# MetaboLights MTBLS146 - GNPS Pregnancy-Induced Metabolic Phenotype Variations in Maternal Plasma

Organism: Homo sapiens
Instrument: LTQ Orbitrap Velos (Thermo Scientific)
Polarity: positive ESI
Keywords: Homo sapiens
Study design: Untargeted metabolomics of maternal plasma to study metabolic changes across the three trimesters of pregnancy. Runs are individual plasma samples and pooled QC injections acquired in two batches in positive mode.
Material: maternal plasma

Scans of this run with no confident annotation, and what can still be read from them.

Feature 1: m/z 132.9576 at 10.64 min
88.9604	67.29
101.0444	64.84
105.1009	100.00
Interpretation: Reads as inorganic or metal-containing ion. This scan alone may not settle the call.

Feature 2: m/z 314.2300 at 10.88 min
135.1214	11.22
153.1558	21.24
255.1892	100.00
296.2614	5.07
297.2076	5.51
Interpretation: Ion formula probably C17H32NO4+. This scan alone may not settle the call. Much of the strong signal is not assigned to this ion.

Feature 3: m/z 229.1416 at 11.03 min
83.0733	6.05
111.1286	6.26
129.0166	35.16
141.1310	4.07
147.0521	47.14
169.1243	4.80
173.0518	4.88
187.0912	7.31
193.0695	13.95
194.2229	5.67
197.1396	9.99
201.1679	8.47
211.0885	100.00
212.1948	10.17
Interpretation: Ion formula probably C12H21O4+. This scan alone may not settle the call. Much of the strong signal is not assigned to this ion.

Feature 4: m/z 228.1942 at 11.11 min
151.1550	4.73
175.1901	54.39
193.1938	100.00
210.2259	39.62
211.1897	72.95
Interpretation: Ion formula probably C13H26NO2+. This scan alone may not settle the call. Much of the strong signal is not assigned to this ion.

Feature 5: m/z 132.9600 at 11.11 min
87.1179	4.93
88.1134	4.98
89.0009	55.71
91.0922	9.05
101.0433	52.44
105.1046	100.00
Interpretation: Reads as inorganic or metal-containing ion. This scan alone may not settle the call.

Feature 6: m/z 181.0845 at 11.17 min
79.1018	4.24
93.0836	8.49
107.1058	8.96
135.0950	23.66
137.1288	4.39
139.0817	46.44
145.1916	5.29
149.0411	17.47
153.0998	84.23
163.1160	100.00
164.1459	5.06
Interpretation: Ion formula probably C10H13O3+. This scan alone may not settle the call. Much of the strong signal is not assigned to this ion.

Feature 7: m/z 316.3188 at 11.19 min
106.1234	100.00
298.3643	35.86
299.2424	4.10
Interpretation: Ion formula probably C19H42NO2+. This scan alone may not settle the call. Much of the strong signal is not assigned to this ion.

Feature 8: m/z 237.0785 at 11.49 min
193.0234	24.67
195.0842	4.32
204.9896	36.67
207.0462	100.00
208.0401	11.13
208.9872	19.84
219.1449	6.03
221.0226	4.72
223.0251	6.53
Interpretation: Reads as siloxane background ion. This scan alone may not settle the call.

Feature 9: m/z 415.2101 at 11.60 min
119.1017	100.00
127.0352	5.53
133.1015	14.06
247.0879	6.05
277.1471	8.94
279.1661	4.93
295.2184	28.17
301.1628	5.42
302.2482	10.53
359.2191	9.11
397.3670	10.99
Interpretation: Ion formula probably C24H31O6+. This scan alone may not settle the call. Much of the strong signal is not assigned to this ion.

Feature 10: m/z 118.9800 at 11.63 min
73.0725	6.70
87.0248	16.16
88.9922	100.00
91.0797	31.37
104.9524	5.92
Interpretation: Reads as inorganic or metal-containing ion. This scan alone may not settle the call.

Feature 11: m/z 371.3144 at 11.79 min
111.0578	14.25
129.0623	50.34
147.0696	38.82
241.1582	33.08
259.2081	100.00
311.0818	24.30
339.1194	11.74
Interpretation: Ion formula probably C22H43O4+. This scan alone may not settle the call. Much of the strong signal is not assigned to this ion.

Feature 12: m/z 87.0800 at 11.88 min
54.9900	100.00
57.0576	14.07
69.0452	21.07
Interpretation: Ion formula probably C5H11O+. This scan alone may not settle the call. Much of the strong signal is not assigned to this ion.

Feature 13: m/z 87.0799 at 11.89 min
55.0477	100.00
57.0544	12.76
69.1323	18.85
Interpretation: Ion formula probably C5H11O+. This scan alone may not settle the call. Much of the strong signal is not assigned to this ion.

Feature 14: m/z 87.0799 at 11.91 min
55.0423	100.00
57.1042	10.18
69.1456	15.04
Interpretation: Ion formula C5H11O+; adduct and structure open. This scan alone may not settle the call. Much of the strong signal is not assigned to this ion.

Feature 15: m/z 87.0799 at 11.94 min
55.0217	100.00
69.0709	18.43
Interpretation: Ion formula probably C5H11O+. Much of the strong signal is not assigned to this ion.

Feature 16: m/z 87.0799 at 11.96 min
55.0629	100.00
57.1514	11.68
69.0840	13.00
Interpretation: Ion formula C5H11O+; adduct and structure open. This scan alone may not settle the call. Much of the strong signal is not assigned to this ion.

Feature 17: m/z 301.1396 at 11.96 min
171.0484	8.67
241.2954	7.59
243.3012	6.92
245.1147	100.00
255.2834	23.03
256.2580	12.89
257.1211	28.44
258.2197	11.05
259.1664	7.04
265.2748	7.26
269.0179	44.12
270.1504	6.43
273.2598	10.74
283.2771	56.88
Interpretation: Ion formula probably C16H22NaO4+. Another ion of the same compound would help confirm this. Much of the strong signal is not assigned to this ion.

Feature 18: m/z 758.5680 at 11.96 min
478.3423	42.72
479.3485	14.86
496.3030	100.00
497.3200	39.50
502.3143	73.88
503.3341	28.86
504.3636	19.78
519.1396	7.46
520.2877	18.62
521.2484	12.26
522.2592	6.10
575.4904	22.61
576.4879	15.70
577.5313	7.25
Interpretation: Ion formula probably C42H81NO8P+. This scan alone may not settle the call.
Assigned peaks: 496.3030 C23H47NO8P+; 497.3200 C24H50O8P+

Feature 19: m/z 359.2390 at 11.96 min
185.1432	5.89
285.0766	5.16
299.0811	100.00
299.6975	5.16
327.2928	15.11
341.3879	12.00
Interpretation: Reads as siloxane background ion. This scan alone may not settle the call.

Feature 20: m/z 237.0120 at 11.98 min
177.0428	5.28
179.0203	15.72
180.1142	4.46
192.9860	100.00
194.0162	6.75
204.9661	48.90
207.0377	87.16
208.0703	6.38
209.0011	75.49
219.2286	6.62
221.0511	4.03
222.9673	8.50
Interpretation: Reads as inorganic or metal-containing ion. This scan alone may not settle the call.

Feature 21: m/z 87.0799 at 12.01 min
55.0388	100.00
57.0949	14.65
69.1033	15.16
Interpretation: Ion formula C5H11O+; adduct and structure open. This scan alone may not settle the call. Much of the strong signal is not assigned to this ion.

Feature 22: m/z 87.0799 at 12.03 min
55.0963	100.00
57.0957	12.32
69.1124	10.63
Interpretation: Ion formula C5H11O+; adduct and structure open. This scan alone may not settle the call. Much of the strong signal is not assigned to this ion.

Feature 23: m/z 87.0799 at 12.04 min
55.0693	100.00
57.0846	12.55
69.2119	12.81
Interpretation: Ion formula C5H11O+; adduct and structure open. This scan alone may not settle the call. Much of the strong signal is not assigned to this ion.

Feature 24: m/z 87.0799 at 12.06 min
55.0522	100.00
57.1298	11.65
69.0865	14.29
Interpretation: Ion formula probably C5H11O+. This scan alone may not settle the call. Much of the strong signal is not assigned to this ion.

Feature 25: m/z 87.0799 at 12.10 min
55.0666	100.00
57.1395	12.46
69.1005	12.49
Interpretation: Ion formula C5H11O+; adduct and structure open. This scan alone may not settle the call. Much of the strong signal is not assigned to this ion.

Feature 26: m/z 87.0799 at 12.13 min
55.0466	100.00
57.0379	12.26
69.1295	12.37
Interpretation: Ion formula probably C5H11O+. This scan alone may not settle the call. Much of the strong signal is not assigned to this ion.

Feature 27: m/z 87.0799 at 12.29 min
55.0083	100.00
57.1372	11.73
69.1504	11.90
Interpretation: Ion formula probably C5H11O+. This scan alone may not settle the call. Much of the strong signal is not assigned to this ion.

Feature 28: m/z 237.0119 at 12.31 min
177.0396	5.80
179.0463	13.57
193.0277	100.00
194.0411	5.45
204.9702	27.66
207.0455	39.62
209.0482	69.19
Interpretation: Reads as inorganic or metal-containing ion. This scan alone may not settle the call.

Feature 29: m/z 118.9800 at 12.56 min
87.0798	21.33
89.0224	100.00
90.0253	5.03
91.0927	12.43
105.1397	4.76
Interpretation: Reads as inorganic or metal-containing ion. This scan alone may not settle the call.
